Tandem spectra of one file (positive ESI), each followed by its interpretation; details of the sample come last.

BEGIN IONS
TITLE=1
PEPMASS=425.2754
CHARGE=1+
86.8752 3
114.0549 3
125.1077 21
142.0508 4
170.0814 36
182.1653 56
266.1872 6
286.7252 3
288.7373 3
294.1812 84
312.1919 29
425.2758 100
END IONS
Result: Ranked ion formulas (unconfirmed): C21H37N4O5+ (score 0.54, explains 84%). If right, neutral C21H36N4O5, [M+H]+. Assuming C21H37N4O5+: fragment formulas: 312.1919 C15H26N3O4+, 294.1812 C15H24N3O3+, 266.1872 C14H24N3O2+, 182.1653 C10H20N3+, 170.0814 C8H12NO3+, 142.0508 C6H8NO3+, 125.1077 C7H13N2+. RT 2.0 min.

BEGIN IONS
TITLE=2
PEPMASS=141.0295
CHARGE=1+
50.9789 5
64.9794 11
68.0136 33 C3H2NO+ (loss of C2H3NO2)
70.0659 5
80.0497 6
82.9900 7
95.0244 76 C4H3N2O+ (loss of CH2O2)
97.0399 40 C4H5N2O+ (loss of CO2)
98.9846 97
113.0347 65 C4H5N2O2+ (loss of CO)
122.9846 7
123.0554 7
133.0349 5
141.0295 100 precursor
END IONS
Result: Tentative composition C5H5N2O3+. The call may need more than this one scan. RT 2.0 min.
Ranked candidates for C5H4N2O3 [M+H]+: 6-oxo-1H-pyrimidine-4-carboxylic acid, O=C(O)c1cc(=O)[nH]cn1 0.06; 5-hydroxypyrazine-2-carboxylic acid, O=C(O)c1c[nH]c(=O)cn1 0.05; 3-oxo-2H-pyrazine-2-carboxylic acid, O=C(O)C1N=CC=NC1=O 0.04; 4-oxo-5H-pyrimidine-2-carboxylic acid, O=C1CC=NC(C(=O)O)=N1 0.03; 4-oxo-5H-pyrimidine-5-carboxylic acid, O=C(O)C1C=NC=NC1=O 0.03; none of these 0.79

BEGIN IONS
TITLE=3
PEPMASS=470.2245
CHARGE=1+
56.0502 3
70.0657 100 C4H8N+
74.0606 21 C3H8NO+
84.0447 1
102.0552 1
110.0601 2
127.0867 1
153.1024 3
155.0815 3
169.0959 1
171.1118 1
181.0969 2
183.0756 2
187.1077 87 C8H15N2O3+
199.1080 2
217.1180 4
238.1187 2
256.1279 1
266.1176 1
284.1234 1
288.1536 3
335.1700 5 C15H27O8+
363.1629 1
452.2094 2
END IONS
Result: C20H32N5O8+; most likely C20H31N5O8 as [M+H]+. No structure assigned. RT 2.0 min.
Ranked candidates for C20H31N5O8 [M+H]+: CC(NC(=O)C1CCCN1C(=O)C(NC(=O)C(C)NC(=O)C1CCC(=O)N1)C(C)O)C(=O)O (in silico) 0.16; none of these 0.84

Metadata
Organism or sample type: Synechococcus elongatus
Acquired on: Q Exactive HF
Preparation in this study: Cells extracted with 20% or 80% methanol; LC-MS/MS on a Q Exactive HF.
Run details: extract: 20% methanol; strain: PCC 7942; genotype: wild type
Project: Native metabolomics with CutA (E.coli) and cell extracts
Keywords: Native metabolomics, CutA
